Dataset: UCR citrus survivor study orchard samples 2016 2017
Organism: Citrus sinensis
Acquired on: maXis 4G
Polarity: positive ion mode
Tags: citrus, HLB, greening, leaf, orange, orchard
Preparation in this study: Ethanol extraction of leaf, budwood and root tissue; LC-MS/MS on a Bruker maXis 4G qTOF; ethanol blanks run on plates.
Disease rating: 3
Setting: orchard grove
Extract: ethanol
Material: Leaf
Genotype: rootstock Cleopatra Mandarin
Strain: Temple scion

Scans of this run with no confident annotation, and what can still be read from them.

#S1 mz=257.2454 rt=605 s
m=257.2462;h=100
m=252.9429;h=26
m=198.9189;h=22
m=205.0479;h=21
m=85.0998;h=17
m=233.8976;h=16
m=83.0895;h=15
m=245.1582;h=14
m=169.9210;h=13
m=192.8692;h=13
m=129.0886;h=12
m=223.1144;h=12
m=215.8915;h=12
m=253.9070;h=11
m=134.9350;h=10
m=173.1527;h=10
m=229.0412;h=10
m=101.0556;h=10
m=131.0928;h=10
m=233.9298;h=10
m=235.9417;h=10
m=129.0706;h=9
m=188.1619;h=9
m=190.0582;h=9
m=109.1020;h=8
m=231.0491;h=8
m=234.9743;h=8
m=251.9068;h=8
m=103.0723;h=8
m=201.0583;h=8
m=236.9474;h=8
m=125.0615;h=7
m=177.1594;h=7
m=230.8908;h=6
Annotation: Composition C16H33O2+; not identified further. A better scan would help confirm this. Much of the strong signal is not assigned to this ion.

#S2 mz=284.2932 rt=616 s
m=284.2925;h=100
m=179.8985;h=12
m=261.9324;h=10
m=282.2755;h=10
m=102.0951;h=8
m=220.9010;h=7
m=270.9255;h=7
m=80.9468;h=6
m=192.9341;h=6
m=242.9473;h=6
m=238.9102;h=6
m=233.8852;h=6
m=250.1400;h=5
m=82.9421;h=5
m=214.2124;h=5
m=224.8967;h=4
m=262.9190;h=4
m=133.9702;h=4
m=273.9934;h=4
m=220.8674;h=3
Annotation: Best ion formula, uncertain: C18H38NO+. A better scan would help confirm this.

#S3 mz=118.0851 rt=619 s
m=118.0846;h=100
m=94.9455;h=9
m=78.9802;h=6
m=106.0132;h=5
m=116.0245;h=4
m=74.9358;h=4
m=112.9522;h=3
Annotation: Composition C5H12NO2+; not identified further. A better scan would help confirm this.

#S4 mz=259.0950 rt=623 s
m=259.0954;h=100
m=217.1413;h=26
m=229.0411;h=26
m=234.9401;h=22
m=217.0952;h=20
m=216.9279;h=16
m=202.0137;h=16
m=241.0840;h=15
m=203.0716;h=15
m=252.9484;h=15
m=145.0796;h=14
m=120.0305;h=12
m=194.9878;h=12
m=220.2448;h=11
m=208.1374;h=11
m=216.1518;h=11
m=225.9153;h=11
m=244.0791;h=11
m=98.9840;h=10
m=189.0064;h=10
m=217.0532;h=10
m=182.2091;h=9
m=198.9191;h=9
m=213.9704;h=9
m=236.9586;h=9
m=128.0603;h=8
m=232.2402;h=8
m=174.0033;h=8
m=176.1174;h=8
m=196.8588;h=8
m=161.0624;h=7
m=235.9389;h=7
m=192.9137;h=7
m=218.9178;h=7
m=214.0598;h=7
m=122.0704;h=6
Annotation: Neutral losses: H2O to 241.0840. Composition C15H15O4+; not identified further. A better scan would help confirm this. Much of the strong signal is not assigned to this ion.

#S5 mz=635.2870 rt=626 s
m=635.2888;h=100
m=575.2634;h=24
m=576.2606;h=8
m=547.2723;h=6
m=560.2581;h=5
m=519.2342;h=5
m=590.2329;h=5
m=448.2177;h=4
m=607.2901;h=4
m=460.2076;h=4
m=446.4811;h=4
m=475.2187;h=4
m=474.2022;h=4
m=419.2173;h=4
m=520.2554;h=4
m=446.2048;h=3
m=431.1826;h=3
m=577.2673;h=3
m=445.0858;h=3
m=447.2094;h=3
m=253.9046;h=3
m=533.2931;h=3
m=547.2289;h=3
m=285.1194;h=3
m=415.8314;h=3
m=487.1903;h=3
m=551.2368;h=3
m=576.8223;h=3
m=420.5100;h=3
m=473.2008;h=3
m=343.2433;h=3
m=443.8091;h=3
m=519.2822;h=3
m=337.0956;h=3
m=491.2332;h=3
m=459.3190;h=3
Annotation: Neutral losses: CO to 607.2901, C2H4O2 to 575.2634, C2H5NO2 to 560.2581. C37H39N4O6+; most likely C37H38N4O6 as [M+H]+. No structure assigned. Class: Tetrapyrroles and derivatives. A better scan would help confirm this.

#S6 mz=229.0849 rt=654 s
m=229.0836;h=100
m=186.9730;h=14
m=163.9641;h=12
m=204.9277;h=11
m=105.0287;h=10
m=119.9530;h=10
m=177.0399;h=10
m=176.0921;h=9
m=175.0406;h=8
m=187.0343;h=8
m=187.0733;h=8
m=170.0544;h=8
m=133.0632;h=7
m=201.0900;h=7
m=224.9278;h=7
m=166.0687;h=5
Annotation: Neutral losses: CO to 201.0900, C2H2O to 187.0733. Composition C14H13O3+; not identified further. A better scan would help confirm this.

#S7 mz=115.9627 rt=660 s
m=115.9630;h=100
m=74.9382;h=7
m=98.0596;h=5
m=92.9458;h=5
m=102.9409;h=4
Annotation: Likely inorganic or metal-containing ion.

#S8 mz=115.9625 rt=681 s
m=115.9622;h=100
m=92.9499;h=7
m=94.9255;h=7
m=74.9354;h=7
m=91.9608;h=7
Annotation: Likely inorganic or metal-containing ion. A better scan would help confirm this.

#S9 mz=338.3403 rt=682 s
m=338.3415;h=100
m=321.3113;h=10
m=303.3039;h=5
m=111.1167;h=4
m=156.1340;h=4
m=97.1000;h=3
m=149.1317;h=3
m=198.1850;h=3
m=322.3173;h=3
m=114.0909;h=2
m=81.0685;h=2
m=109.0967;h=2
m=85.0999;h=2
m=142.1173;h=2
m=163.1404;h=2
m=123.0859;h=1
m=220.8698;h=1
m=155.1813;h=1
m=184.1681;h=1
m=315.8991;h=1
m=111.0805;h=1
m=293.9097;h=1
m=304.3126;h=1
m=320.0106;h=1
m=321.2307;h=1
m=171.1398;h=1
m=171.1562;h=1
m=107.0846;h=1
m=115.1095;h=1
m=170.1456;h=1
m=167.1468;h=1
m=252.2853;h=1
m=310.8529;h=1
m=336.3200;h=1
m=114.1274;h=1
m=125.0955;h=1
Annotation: Neutral losses: H2O + NH3 to 303.3039. Composition C22H44NO+; not identified further.

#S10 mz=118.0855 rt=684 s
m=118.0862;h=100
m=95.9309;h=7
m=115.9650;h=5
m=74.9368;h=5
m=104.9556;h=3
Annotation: Best ion formula, uncertain: C5H12NO2+.

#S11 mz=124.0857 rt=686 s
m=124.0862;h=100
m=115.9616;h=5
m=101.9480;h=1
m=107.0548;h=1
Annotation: Composition C6H10N3+; not identified further. A better scan would help confirm this.

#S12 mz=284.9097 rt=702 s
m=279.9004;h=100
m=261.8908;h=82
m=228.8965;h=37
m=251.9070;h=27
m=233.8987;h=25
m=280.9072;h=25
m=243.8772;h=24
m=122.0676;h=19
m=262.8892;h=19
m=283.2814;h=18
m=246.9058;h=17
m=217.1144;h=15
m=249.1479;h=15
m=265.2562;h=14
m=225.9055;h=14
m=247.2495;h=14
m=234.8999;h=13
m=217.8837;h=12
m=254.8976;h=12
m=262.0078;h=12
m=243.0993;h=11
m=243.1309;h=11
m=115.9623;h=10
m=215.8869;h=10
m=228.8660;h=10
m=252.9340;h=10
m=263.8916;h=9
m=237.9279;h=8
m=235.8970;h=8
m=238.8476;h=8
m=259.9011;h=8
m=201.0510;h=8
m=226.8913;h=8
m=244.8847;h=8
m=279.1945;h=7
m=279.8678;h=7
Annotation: Likely inorganic or metal-containing ion. A better scan would help confirm this.

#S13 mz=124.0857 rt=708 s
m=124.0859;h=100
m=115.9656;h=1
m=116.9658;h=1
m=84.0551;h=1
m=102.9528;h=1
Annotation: Composition C6H10N3+; not identified further. A better scan would help confirm this.

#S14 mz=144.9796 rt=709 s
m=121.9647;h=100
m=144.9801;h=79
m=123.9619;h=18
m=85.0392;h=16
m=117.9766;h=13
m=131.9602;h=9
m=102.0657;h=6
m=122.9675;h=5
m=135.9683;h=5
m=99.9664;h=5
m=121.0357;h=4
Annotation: Likely inorganic or metal-containing ion.

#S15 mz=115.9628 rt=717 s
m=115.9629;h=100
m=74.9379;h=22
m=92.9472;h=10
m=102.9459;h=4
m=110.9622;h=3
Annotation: Likely inorganic or metal-containing ion. A better scan would help confirm this.

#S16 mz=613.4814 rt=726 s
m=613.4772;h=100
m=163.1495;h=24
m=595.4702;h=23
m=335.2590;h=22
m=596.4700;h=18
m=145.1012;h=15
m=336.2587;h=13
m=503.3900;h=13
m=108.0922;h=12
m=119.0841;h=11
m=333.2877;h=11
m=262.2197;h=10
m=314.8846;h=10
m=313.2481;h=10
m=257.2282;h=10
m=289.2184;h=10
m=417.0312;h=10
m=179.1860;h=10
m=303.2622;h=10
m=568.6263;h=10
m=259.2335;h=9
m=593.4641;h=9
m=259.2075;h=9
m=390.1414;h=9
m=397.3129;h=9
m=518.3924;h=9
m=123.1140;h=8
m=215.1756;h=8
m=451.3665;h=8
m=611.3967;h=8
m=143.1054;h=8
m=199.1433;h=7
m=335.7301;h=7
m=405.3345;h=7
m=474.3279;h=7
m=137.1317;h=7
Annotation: Neutral losses: H2O to 595.4702. Best ion formula, uncertain: C39H65O5+.
